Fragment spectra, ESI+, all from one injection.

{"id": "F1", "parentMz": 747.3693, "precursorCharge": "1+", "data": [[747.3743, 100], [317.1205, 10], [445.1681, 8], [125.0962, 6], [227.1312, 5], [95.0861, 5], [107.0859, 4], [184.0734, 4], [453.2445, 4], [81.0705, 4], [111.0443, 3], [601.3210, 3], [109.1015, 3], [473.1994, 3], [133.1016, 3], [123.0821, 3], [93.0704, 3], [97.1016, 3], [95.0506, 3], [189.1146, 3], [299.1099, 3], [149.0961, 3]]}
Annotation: Low-mass fragments fit 111.0443 C6H7O2+, 109.1015 C8H13+, 107.0859 C8H11+, 95.0861 C7H11+, 81.0705 C6H9+. Tentative formulas, best first: C38H55N2O13+ 0.11. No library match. Retention 4.7 min.

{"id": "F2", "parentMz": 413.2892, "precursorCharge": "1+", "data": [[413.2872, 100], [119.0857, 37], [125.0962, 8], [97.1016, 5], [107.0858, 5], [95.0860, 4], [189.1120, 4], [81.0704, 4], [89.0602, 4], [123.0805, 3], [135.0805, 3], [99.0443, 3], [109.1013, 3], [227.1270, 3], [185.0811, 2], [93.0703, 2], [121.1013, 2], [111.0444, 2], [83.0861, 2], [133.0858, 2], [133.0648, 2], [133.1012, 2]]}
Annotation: Tentative formulas, best first: C23H41O6+ 0.88. If right, neutral C23H40O6, [M+H]+. Assuming C23H41O6+: fragment formulas: 119.0857 C9H11+, 97.1016 C7H13+. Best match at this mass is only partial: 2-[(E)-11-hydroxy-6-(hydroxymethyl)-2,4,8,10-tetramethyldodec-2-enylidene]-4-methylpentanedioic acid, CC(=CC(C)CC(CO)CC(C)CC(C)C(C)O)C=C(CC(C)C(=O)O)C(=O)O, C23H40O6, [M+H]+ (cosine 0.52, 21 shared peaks). Retention 4.8 min.

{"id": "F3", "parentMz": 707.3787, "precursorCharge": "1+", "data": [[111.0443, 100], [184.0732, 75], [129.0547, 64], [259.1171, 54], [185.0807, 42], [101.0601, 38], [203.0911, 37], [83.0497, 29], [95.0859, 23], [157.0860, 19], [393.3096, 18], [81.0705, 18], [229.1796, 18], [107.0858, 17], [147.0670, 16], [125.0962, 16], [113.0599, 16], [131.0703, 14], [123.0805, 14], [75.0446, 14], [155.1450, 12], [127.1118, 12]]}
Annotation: Tentative formulas, best first: C41H55O10+ 0.65. If right, neutral C41H54O10, [M+H]+. Assuming C41H55O10+: main product ions: 129.0547 C6H9O3+, 111.0443 C6H7O2+. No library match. Retention 4.9 min.

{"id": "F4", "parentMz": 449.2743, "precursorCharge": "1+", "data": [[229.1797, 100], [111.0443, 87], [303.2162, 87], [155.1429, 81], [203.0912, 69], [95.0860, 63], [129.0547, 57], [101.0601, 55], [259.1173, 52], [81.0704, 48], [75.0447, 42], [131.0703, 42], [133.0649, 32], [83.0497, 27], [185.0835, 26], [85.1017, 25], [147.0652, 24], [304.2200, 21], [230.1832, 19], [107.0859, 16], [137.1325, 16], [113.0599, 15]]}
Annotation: Losses from the precursor: C6H10O4 to 303.2162. Best ion formula, uncertain: C22H41O9+. Another ion of the same compound would help confirm this. (p = 0.73). Retention 4.9 min.

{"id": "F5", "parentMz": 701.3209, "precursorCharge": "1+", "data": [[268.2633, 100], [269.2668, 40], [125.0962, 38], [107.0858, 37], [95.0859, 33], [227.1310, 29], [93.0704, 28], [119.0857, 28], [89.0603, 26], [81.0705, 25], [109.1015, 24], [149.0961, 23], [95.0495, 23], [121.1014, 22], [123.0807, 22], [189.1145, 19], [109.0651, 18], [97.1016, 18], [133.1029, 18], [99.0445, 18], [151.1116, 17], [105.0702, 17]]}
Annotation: Low-mass fragments fit 119.0857 C9H11+, 107.0858 C8H11+, 95.0859 C7H11+, 93.0704 C7H9+, 89.0603 C4H9O2+. Possible markers: 89.0603 (polyethylene glycol unit). No confident formula. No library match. Retention 4.9 min.

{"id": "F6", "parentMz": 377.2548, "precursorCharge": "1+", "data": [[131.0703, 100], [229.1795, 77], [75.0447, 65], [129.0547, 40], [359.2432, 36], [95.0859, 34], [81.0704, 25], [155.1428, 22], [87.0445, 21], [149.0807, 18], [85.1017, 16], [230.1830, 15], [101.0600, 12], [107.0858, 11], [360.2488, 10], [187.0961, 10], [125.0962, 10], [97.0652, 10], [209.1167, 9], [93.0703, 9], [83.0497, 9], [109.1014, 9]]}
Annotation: Best ion formula, uncertain: C19H37O7+. Another ion of the same compound would help confirm this. (p = 0.73). Retention 4.9 min.

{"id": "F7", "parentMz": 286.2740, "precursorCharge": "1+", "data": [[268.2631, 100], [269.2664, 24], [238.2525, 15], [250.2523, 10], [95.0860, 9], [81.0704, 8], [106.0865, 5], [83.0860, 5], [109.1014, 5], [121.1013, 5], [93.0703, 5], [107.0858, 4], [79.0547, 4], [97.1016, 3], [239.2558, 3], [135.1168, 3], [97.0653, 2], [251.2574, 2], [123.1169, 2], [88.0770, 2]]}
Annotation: Losses from the precursor: H2O to 268.2631, 2 H2O to 250.2523. Peaks explained: 268.2631 C17H34NO+, 250.2523 C17H32N+, 238.2525 C16H32N+, 95.0860 C7H11+. C17H36NO2+; most likely C17H35NO2 as [M+H]+. No structure assigned. Class: Organooxygen compounds. (p = 0.97). Retention 4.9 min.

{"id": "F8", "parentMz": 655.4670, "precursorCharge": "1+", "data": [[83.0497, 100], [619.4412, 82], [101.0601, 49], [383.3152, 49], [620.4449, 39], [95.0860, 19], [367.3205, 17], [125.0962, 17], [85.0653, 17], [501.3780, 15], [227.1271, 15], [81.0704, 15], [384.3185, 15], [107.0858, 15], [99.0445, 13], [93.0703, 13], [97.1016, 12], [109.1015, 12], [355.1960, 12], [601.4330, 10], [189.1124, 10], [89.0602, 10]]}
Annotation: Low-mass fragments fit 101.0601 C5H9O2+, 95.0860 C7H11+, 85.0653 C5H9O+, 83.0497 C5H7O+, 81.0704 C6H9+. No confident formula. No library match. Retention 4.9 min.

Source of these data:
Listed for the study as a whole: Homo sapiens, environmental samples
MS platform: Orbitrap (Q-Exactive)
Preparation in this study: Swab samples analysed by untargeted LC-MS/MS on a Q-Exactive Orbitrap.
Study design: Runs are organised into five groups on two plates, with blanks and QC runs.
Sample metadata: material: swab
